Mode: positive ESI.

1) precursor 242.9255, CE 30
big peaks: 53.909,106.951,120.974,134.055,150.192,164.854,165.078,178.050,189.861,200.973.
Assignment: Reads as inorganic or metal-containing ion. (p = 0.65) The spectrum may be mixed. RT 25.1 min.

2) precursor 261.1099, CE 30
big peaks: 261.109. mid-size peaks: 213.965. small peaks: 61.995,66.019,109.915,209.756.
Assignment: Composition C13H18NaO4+; not identified further. This ion alone may not settle the call. RT 25.1 min.

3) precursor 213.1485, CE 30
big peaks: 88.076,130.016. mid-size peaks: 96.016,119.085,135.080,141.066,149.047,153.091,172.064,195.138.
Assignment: Ion formula probably C12H21O3+. This spectrum alone may not be enough to confirm it. The spectrum may be mixed. RT 25.1 min.

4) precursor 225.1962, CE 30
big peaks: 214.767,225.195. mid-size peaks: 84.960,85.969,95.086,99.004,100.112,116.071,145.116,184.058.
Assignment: Formula: undetermined. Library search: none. The spectrum may be mixed. RT 25.1 min.

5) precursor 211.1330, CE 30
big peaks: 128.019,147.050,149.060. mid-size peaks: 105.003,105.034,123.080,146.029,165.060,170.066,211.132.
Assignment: Ion formula probably C12H19O3+. Much of the strong signal is not assigned to this ion. The spectrum may be mixed. RT 25.1 min.

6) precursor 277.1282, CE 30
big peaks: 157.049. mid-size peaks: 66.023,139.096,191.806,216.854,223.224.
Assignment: [M+H]+ of C12H20O7; best candidate, uncertain: Triethyl citrate, CCOC(=O)CC(O)(CC(=O)OCC)C(=O)OCC. Much of the strong signal is not assigned to this ion. The spectrum may be mixed. RT 25.1 min.

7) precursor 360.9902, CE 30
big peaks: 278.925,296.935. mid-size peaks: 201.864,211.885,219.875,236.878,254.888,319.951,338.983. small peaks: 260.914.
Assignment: Reads as inorganic or metal-containing ion. (p = 0.65). RT 25.2 min.

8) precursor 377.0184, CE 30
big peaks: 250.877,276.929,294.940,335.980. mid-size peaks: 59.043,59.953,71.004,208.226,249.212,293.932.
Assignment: Reads as inorganic or metal-containing ion. (p = 0.65). RT 25.2 min.

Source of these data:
Acquired on: Thermo Q Exactive HF-X Orbitrap
Run type: pooled QC
Method: data-dependent MS2, positive mode
This injection: material: Hep3B Cells; chromatography: Reversed phase; Thermo Accucore C30 (150 x 2.1mm,2.6um)
Dataset: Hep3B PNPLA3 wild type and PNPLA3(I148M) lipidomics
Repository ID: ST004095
